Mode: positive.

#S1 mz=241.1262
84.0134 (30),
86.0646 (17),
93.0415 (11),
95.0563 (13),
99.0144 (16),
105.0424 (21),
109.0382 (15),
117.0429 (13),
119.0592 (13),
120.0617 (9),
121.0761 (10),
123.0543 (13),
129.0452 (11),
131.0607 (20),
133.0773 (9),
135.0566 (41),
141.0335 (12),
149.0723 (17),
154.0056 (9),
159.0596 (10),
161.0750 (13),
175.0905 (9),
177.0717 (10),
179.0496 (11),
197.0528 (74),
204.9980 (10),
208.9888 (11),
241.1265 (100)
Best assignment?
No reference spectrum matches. No formula scored well. Observed at 2.6 min.

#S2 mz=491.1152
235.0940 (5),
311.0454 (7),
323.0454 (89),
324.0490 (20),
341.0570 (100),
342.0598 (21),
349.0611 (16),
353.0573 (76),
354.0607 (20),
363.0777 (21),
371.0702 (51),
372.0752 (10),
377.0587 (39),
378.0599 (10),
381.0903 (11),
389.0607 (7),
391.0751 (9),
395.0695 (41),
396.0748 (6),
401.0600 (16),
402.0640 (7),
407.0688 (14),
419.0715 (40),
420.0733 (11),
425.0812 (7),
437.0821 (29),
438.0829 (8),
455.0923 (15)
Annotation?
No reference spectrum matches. No formula scored well. Mass differences fit 2 H2O to 455.0923, 3 H2O to 437.0821. Observed at 3.0 min.

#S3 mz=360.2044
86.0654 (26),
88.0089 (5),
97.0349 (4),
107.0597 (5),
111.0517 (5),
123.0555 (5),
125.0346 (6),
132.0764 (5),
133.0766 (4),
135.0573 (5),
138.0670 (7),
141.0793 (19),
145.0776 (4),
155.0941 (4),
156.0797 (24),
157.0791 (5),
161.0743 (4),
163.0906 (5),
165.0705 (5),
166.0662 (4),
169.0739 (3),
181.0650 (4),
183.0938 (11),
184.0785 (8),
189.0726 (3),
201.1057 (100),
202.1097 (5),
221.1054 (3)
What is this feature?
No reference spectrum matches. No formula scored well. Fragments with one fitting formula: 125.0346 C5H5N2O2+, 123.0555 C6H7N2O+. Observed at 2.9 min.

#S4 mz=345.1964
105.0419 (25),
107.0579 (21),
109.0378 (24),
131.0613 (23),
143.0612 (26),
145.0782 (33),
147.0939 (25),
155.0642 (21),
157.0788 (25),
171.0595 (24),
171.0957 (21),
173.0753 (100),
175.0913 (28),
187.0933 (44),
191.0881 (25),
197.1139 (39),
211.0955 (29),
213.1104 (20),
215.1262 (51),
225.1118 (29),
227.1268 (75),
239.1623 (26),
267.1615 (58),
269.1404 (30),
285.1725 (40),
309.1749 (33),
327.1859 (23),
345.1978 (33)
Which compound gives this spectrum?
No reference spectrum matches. No formula scored well. Mass differences fit H2O to 327.1859, 2 H2O to 309.1749. Observed at 3.2 min.

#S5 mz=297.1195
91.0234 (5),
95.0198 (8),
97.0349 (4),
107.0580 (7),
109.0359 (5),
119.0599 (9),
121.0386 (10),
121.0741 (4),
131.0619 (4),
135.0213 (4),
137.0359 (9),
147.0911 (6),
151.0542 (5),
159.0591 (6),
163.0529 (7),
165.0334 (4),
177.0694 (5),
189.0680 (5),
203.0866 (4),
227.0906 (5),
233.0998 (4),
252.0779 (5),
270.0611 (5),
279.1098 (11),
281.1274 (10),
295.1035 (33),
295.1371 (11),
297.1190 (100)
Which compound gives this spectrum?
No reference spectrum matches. No formula scored well. Observed at 2.4 min.

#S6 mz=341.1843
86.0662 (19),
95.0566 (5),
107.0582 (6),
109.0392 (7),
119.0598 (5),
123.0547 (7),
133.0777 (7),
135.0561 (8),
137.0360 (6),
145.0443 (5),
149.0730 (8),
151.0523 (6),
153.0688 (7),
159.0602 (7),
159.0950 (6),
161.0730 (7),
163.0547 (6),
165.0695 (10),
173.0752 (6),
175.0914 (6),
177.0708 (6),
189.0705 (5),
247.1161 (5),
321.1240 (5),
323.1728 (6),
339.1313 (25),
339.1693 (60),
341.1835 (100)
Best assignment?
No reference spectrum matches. No formula scored well. Mass differences fit H2O to 323.1728. Fragments with one fitting formula: 109.0392 C5H5N2O+. Observed at 2.9 min.

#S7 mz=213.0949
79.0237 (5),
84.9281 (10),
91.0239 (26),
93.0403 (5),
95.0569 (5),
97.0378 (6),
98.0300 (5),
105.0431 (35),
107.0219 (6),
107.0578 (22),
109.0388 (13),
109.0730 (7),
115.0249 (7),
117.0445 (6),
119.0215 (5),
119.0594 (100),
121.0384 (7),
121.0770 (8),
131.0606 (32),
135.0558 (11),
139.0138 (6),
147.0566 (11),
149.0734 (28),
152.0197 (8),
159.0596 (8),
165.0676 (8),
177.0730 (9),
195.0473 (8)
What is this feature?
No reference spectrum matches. No formula scored well. Observed at 1.4 min.

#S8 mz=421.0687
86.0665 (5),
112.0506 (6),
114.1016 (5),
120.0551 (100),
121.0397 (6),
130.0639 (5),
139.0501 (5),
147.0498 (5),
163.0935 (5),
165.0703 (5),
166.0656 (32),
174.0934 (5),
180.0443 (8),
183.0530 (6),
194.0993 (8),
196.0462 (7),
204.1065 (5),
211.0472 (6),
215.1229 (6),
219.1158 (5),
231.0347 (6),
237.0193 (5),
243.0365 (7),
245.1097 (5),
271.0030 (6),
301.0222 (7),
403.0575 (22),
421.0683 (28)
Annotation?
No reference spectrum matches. No formula scored well. Mass differences fit H2O to 403.0575. Fragments with one fitting formula: 166.0656 C12H8N+, 165.0703 C13H9+, 139.0501 C6H7N2O2+, 112.0506 C4H6N3O+. Observed at 0.6 min.

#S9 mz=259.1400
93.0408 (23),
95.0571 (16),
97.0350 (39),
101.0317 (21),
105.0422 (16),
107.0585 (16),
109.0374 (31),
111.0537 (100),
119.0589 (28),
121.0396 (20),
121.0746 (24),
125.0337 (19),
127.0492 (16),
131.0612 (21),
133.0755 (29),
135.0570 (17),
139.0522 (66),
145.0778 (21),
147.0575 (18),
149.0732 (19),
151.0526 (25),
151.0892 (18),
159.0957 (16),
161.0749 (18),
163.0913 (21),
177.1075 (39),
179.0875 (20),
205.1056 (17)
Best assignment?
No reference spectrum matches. No formula scored well. Observed at 2.7 min.

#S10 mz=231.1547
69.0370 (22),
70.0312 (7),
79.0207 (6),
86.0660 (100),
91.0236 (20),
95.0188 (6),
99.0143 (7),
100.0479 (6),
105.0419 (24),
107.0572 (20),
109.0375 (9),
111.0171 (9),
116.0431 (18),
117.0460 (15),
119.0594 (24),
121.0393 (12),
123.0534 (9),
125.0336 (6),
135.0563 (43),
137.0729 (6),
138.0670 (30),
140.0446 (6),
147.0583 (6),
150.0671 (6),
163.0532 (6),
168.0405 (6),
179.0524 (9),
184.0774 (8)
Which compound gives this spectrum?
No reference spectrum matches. No formula scored well. Observed at 0.9 min.

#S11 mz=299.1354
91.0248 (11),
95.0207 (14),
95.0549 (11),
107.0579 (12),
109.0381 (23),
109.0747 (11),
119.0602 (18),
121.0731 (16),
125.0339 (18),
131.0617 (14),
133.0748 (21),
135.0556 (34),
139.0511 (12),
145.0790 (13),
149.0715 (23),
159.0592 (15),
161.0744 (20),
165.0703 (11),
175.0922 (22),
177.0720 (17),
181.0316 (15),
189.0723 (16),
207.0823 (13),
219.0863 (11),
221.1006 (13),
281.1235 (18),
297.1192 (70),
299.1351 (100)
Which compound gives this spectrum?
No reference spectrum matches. No formula scored well. Mass differences fit H2O to 281.1235. Fragments with one fitting formula: 119.0602 C7H7N2+. Observed at 2.6 min.

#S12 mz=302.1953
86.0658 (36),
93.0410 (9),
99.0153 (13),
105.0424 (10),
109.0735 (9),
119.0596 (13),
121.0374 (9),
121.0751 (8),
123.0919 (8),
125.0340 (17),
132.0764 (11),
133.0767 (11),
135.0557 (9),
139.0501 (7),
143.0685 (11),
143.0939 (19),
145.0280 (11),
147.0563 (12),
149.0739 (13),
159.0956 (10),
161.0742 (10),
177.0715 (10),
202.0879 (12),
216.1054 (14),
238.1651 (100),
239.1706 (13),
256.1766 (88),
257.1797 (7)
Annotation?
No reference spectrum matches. No formula scored well. Fragments with one fitting formula: 123.0919 C7H11N2+. Observed at 2.8 min.

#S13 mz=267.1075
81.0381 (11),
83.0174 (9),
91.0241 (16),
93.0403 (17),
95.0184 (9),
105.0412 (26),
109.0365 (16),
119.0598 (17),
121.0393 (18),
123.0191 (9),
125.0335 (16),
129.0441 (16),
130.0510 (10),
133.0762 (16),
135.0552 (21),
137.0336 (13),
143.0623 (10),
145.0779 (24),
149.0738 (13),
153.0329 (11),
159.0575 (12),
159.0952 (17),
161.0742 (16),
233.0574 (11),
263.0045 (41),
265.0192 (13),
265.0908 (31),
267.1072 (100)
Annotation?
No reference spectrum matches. No formula scored well. Fragments with one fitting formula: 133.0762 C8H9N2+, 123.0191 C5H3N2O2+, 121.0393 C6H5N2O+. Observed at 2.6 min.

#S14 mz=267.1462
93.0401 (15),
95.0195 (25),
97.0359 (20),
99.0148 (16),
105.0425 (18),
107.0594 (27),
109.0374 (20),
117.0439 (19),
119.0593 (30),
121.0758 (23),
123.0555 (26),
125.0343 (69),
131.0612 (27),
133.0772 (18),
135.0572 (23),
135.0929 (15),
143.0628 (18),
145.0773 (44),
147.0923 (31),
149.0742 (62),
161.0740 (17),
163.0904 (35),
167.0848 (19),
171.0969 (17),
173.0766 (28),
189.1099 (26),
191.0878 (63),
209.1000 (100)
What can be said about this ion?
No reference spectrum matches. No formula scored well. Fragments with one fitting formula: 125.0343 C5H5N2O2+, 123.0555 C6H7N2O+, 121.0758 C7H9N2+. Observed at 3.2 min.

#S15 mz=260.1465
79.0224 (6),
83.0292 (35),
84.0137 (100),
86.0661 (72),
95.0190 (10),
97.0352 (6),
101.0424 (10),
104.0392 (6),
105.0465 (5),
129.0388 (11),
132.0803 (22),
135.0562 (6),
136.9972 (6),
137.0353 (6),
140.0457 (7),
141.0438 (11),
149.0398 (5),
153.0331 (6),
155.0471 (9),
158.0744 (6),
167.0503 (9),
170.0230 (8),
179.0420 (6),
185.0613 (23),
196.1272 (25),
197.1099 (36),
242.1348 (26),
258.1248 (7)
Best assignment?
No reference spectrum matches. No formula scored well. Mass differences fit H2O to 242.1348. Fragments with one fitting formula: 132.0803 C9H10N+. Observed at 0.7 min.

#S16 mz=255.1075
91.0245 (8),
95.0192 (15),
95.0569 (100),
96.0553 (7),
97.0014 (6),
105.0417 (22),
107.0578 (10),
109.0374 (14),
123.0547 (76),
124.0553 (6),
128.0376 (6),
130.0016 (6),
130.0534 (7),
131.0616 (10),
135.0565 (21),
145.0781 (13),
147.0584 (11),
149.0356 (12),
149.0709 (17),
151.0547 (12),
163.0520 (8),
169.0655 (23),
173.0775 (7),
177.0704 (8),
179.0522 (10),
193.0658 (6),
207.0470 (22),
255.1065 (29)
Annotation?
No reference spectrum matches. No formula scored well. Fragments with one fitting formula: 96.0553 C4H6N3+. Observed at 2.3 min.

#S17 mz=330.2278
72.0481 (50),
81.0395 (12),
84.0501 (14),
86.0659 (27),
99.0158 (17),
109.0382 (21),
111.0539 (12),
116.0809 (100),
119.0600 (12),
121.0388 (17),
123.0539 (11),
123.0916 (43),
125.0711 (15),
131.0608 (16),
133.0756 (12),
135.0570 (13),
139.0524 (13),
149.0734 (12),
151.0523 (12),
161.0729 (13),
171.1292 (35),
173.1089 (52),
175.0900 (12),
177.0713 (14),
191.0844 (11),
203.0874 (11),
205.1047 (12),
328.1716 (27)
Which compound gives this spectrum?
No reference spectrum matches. No formula scored well. Fragments with one fitting formula: 133.0756 C8H9N2+, 131.0608 C8H7N2+, 125.0711 C6H9N2O+, 123.0916 C7H11N2+, 119.0600 C7H7N2+. Observed at 2.7 min.

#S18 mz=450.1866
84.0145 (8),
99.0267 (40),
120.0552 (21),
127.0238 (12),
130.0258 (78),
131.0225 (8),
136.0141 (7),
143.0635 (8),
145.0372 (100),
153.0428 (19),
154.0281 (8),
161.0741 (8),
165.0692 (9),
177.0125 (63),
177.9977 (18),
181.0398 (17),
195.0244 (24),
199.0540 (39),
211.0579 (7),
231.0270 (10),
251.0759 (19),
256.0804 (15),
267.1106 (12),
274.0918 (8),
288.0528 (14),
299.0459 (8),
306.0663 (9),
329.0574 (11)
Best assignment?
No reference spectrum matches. Formula candidates: C22H29FN3O4S+ (81% of fragment height). Fragments with one fitting formula: 120.0552 C6H6N3+. Observed at 2.8 min.

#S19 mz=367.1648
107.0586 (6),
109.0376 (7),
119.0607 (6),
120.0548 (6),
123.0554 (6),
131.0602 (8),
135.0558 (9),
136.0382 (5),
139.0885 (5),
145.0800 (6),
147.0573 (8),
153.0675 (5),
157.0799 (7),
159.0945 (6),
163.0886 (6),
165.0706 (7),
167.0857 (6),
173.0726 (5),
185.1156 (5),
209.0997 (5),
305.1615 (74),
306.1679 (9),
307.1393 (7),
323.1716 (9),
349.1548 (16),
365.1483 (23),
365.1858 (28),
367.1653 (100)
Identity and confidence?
Tentative composition C21H23N2O4+. This scan alone may not settle the call. Observed at 3.0 min.

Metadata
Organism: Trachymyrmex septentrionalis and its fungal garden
Mass spectrometer: impact HD
Run details: chamber: top; extract: dichloromethane:methanol 2:1; material: fungus garden; latitude and longitude as deposited: 34.70 N, 78.62 W
Data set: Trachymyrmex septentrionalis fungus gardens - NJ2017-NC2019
Tags: Trachymyrmex septentrionalis, Fungus garden, Fungus-growing ants
